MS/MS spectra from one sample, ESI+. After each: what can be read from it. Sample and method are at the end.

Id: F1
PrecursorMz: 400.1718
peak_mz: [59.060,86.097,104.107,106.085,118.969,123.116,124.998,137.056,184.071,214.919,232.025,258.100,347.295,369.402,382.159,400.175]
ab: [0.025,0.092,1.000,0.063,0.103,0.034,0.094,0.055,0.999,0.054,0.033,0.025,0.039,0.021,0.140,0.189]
label: [null,"C5H12N+","C5H14NO+","C4H12NO2+",null,null,null,null,"C5H15NO4P+",null,null,null,null,null,"C15H29NO8P+","precursor"]
Interpretation: A weak lead: LPC 7:1;O2, C15H30NO9P, [M+H]+. Estimated probability 0.50.

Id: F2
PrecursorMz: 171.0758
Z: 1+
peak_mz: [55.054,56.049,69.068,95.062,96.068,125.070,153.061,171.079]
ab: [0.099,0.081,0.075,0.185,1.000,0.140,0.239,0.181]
label: ["C4H7+","C3H6N+","C5H9+","C5H7N2+",null,"C6H9N2O+",null,null]
Interpretation: [M+H]+ of C7H10N2O3; best candidate, uncertain: 1-methyl-5-imidazolelactic acid, Cn1cncc1CC(O)C(=O)O. Class: Azoles. Estimated probability 0.54.
Candidates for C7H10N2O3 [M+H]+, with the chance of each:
- 0.54 1-methyl-5-imidazolelactic acid, Cn1cncc1CC(O)C(=O)O
- 0.46 not listed

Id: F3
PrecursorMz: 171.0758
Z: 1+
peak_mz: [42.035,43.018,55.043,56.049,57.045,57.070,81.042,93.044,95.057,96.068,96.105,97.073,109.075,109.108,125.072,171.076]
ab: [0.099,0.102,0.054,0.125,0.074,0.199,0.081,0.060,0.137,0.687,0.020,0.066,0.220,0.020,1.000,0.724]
label: ["C2H4N+","C2H3O+",null,"C3H6N+","C2H5N2+","C4H9+",null,"C5H5N2+",null,null,null,null,"C6H9N2+",null,"C6H9N2O+","precursor"]
Interpretation: [M+H]+ of C7H10N2O3; best candidate, uncertain: 1-methyl-5-imidazolelactic acid, Cn1cncc1CC(O)C(=O)O. Class: Azoles. Estimated probability 0.53.
Candidates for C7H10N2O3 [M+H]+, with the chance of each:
- 0.53 1-methyl-5-imidazolelactic acid, Cn1cncc1CC(O)C(=O)O
- 0.47 not listed

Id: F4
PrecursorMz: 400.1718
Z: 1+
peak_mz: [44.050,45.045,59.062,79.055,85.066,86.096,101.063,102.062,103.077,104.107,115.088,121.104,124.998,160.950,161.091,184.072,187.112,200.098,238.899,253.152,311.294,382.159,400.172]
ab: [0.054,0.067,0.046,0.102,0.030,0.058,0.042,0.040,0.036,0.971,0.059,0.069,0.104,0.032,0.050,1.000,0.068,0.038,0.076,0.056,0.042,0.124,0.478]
label: ["C2H6N+",null,null,"C6H7+",null,"C5H12N+",null,null,null,"C5H14NO+",null,null,"C2H6O4P+",null,null,"C5H15NO4P+","C13H15O+",null,null,null,null,"C15H29NO8P+","precursor"]
Interpretation: A weak lead: LPC 7:1;O2, C15H30NO9P, [M+H]+. Estimated probability 0.68.

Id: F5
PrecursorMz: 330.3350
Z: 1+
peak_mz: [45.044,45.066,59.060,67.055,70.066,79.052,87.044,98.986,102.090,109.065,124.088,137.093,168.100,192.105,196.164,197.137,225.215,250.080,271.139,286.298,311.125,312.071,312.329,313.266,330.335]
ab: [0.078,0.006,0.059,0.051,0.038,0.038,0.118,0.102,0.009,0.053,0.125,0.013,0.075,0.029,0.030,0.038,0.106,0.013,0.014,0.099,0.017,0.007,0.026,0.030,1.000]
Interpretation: By mass alone: 87.044 C4H7O2+, 70.066 C4H8N+, 67.055 C5H7+, 59.060 C2H7N2+.

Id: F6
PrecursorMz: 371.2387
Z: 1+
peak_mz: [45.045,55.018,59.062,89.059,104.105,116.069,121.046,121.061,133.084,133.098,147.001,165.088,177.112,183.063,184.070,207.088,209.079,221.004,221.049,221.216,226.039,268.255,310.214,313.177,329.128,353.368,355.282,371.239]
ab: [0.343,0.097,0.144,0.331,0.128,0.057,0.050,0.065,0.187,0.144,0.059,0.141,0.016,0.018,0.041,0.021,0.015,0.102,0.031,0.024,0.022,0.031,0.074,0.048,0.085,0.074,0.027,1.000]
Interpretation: By mass alone: 116.069 C5H10NO2+, 89.059 C4H9O2+, 59.062 C2H7N2+, 55.018 C3H3O+.

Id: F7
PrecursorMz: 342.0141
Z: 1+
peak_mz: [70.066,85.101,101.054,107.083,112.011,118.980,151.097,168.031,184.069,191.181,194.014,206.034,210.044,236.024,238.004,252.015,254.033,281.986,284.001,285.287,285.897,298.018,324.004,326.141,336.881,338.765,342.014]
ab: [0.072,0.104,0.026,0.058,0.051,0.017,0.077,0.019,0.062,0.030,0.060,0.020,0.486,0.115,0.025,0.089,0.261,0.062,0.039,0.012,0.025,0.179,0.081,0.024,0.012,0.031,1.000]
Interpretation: Precursor loses H2O to 324.004. By mass alone: 85.101 C6H13+, 70.066 C4H8N+.

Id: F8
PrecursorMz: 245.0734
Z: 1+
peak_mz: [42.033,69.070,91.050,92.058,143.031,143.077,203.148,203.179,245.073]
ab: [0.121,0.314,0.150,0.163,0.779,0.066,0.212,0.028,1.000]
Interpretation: By mass alone: 42.033 C2H4N+. Tentative formulas, best first: C9H13N2O6+ (74% of fragment height).

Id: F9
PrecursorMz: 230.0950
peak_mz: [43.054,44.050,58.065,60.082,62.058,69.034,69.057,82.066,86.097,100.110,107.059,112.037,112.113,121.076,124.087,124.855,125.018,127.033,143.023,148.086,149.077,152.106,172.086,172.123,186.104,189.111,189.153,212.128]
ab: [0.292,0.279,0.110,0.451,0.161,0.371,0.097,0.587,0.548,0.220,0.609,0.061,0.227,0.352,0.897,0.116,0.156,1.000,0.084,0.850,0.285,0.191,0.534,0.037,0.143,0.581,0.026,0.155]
label: ["C3H7+","C2H6N+","C3H8N+","C3H10N+","C2H8NO+","C4H5O+",null,"C5H8N+","C5H12N+",null,"C6H7N2+",null,"C7H14N+","C7H9N2+","C6H10N3+",null,"C5H5N2S+","C5H7N2S+",null,"C8H10N3+",null,"C9H14NO+",null,null,"C8H16N3S+",null,null,null]
Interpretation: Ion formula probably C9H16N3O2S+. Estimated probability 0.54.

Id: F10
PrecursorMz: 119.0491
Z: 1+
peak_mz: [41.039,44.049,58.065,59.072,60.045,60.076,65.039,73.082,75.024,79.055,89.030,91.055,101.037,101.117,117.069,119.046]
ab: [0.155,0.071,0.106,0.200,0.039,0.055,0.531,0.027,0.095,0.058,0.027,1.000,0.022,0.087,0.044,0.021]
label: [null,null,null,null,null,null,"C5H5+",null,null,null,null,"C7H7+",null,null,null,null]
Interpretation: Composition C8H7O+; not identified further. Estimated probability 0.99.
Candidates, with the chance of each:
- 0.30 Phenylacetic acid, O=C(O)Cc1ccccc1 as [M+H-H2O]+
- 0.14 Benzofuran, c1ccc2occc2c1 as [M+H]+
- 0.56 not listed

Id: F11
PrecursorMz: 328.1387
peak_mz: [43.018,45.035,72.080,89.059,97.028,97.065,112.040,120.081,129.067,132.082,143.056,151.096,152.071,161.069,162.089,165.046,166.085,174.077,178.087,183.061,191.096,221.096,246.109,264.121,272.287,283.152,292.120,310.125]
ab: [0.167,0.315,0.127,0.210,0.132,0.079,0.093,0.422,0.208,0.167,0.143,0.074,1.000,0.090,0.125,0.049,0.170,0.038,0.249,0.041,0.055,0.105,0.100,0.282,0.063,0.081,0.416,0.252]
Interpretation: Precursor loses 2 H2O to 292.120, C6H10O5 to 166.085. By mass alone: 112.040 C5H6NO2+, 89.059 C4H9O2+, 72.080 C4H10N+, 45.035 C2H5O+, 43.018 C2H3O+.

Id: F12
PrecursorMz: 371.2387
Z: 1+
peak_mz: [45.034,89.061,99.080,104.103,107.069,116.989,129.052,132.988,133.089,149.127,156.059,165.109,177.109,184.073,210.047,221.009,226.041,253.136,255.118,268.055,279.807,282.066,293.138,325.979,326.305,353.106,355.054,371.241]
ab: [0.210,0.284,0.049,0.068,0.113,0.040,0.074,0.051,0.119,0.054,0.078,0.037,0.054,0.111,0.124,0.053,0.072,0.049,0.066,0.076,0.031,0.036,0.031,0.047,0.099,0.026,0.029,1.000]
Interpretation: By mass alone: 149.127 C6H17N2O2+, 107.069 C4H11O3+, 89.061 C4H9O2+, 45.034 C2H5O+.

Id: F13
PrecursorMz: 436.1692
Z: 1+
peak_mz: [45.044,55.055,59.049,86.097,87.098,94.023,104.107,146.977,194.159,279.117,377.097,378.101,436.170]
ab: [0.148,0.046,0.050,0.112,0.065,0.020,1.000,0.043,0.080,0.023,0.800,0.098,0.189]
label: [null,"C4H7+","C3H7O+","C5H12N+",null,null,"C5H14NO+",null,null,null,"C13H23NaO9P+",null,"precursor"]
Interpretation: A weak lead: LPC 8:1;O2, C16H32NO9P, [M+Na]+. Estimated probability 0.82.

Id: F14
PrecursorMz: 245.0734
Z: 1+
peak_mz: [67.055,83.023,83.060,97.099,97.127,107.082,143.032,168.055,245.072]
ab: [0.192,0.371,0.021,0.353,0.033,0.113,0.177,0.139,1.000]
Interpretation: Precursor loses C6H10O5 to 83.023. By mass alone: 83.023 C3H3N2O+, 67.055 C5H7+. Tentative formulas, best first: C7H14N2NaO6+ (82% of fragment height).

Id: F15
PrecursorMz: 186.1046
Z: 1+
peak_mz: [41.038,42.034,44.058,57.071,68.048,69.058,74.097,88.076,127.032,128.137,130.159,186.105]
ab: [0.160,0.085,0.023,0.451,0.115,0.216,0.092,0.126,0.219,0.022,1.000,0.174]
label: ["C3H5+","C2H4N+",null,"C4H9+","C4H6N+",null,"C4H12N+",null,"C5H7N2S+",null,null,"precursor"]
Interpretation: Ion formula probably C8H16N3S+. Estimated probability 0.57.
Candidates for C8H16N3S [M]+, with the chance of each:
- 0.19 C[N+](C)(C)CCc1c[nH]c(=S)[nH]1
- 0.03 C[N+](C)(C)CCn1cc[nH]c1=S (in silico)
- 0.78 not listed

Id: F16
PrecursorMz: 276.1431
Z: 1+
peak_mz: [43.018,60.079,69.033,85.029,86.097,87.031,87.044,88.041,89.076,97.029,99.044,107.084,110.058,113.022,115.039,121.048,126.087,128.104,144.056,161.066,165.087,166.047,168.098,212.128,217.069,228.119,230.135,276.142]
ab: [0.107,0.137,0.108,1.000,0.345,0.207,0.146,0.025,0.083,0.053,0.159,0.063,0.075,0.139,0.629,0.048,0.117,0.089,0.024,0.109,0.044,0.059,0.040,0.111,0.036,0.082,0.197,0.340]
label: ["C2H3O+","C3H10N+","C4H5O+","C4H5O2+","C5H12N+",null,"C4H7O2+",null,null,"C5H5O2+","C5H7O2+","C8H11+",null,"C5H5O3+","C5H7O3+","C4H9O4+",null,null,null,null,null,null,null,"C11H18NO3+",null,null,null,"precursor"]
Interpretation: Likely formula C12H21NO6 ([M+H]+, ion C12H22NO6+). Estimated probability 0.90.

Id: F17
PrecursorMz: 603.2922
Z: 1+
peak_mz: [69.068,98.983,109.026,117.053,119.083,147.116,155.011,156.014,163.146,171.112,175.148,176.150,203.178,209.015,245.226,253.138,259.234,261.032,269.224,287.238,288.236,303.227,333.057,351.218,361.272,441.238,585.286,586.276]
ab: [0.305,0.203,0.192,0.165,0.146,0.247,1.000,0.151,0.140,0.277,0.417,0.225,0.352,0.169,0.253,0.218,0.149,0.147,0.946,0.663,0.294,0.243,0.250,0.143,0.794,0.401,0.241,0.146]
label: [null,"H4O4P+",null,null,null,"C11H15+","C3H8O5P+",null,null,null,"C13H19+",null,"C15H23+",null,"C18H29+",null,null,null,"C20H29+","C20H31O+",null,null,"C9H18O11P+","C20H31O5+","C23H37O3+","C23H38O6P+","C29H46O10P+",null]
Interpretation: A weak lead: LPI 20:4, C29H49O12P, [M+H-H2O]+. Estimated probability 0.61.

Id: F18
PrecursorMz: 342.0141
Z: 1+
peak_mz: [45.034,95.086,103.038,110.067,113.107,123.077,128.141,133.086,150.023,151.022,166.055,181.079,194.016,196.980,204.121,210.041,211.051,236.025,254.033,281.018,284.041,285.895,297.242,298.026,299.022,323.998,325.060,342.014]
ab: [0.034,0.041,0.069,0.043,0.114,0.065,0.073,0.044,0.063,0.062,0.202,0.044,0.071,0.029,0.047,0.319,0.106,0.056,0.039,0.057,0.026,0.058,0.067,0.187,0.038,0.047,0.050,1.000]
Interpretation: Precursor loses CO2 to 298.026. By mass alone: 113.107 C6H13N2+, 103.038 C4H7O3+, 95.086 C7H11+, 45.034 C2H5O+.

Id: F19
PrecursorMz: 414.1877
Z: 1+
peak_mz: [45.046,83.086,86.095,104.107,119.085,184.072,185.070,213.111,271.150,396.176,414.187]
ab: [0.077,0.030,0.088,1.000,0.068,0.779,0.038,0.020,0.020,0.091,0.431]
label: [null,null,"C5H12N+","C5H14NO+","C9H11+","C5H15NO4P+",null,null,null,"C16H31NO8P+","precursor"]
Interpretation: A weak lead: LPC 8:1;O2, C16H32NO9P, [M+H]+. Estimated probability 0.67.

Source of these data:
Species: Homo sapiens
MS platform: 6545 Q-TOF LC/MS
Study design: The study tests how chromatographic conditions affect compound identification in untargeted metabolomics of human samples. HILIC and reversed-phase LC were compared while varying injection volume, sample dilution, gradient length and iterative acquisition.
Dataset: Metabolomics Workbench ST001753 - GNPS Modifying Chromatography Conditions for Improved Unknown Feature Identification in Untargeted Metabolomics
Tags: GNPS
